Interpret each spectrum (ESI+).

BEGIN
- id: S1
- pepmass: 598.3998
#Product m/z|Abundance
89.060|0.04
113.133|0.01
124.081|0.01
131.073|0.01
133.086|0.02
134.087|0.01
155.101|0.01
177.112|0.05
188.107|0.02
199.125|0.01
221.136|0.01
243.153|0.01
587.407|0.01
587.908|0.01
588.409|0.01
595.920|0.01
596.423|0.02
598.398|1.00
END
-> Fragments with one fitting formula: 133.086 C6H13O3+, 113.133 C8H17+, 89.060 C4H9O2+. Often a marker: 133.086 (polyethylene glycol unit), 89.060 (polyethylene glycol unit); isomers are possible. No formula scored well. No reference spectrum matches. RT 480 s.

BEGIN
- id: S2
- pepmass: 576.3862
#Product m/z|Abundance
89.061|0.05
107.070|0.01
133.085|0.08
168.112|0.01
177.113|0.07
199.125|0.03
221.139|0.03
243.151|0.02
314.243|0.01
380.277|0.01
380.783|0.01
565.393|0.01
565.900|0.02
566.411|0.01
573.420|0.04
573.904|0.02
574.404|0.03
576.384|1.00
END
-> Fragments with one fitting formula: 168.112 C8H14N3O+, 107.070 C4H11O3+. No formula scored well. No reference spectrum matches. RT 481 s.

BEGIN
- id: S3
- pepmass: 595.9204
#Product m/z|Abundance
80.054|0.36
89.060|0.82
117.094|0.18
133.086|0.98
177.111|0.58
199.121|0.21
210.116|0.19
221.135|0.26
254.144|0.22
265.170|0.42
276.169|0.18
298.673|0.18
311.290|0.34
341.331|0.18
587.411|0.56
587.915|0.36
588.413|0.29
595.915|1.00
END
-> Fragments with one fitting formula: 133.086 C6H13O3+, 89.060 C4H9O2+. Often a marker: 133.086 (polyethylene glycol unit), 89.060 (polyethylene glycol unit); isomers are possible. No formula scored well. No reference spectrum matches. RT 481 s.

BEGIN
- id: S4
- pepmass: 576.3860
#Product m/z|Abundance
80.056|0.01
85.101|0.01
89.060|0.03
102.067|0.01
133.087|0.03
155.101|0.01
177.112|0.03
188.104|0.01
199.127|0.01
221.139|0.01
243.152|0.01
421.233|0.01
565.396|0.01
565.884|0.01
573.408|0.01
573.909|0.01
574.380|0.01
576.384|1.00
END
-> Fragments with one fitting formula: 89.060 C4H9O2+, 85.101 C6H13+. Often a marker: 89.060 (polyethylene glycol unit); isomers are possible. No formula scored well. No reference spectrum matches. RT 482 s.

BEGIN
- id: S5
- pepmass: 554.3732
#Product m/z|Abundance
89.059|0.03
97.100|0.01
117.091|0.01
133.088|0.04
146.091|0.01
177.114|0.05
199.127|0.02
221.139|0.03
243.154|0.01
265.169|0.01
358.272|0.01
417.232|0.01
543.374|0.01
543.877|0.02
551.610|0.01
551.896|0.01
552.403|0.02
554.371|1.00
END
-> Fragments with one fitting formula: 117.091 C6H13O2+, 89.059 C4H9O2+. Often a marker: 89.059 (polyethylene glycol unit); isomers are possible. No formula scored well. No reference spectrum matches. RT 483 s.

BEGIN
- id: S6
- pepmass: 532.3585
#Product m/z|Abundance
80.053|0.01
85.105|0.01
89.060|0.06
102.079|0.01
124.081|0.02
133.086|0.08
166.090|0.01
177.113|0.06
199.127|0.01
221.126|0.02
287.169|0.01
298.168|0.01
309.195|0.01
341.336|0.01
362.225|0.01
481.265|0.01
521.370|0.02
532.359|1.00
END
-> Fragments with one fitting formula: 133.086 C6H13O3+, 89.060 C4H9O2+. Often a marker: 133.086 (polyethylene glycol unit), 89.060 (polyethylene glycol unit); isomers are possible. No formula scored well. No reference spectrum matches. RT 484 s.

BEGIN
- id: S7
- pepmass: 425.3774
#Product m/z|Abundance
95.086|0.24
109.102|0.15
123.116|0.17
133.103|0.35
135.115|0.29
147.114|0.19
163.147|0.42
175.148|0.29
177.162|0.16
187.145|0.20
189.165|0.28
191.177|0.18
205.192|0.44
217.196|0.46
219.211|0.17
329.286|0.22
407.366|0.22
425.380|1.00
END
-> Neutral losses: H2O to 407.366. Fragments with one fitting formula: 123.116 C9H15+, 95.086 C7H11+. No formula scored well. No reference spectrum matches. RT 484 s.

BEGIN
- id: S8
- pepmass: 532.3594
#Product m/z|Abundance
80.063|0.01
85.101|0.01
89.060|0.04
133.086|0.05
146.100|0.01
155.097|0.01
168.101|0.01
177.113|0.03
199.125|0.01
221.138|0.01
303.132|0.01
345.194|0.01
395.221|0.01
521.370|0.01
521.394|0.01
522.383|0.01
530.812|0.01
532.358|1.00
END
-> Fragments with one fitting formula: 133.086 C6H13O3+, 89.060 C4H9O2+, 85.101 C6H13+. Often a marker: 133.086 (polyethylene glycol unit), 89.060 (polyethylene glycol unit); isomers are possible. No formula scored well. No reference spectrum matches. RT 485 s.
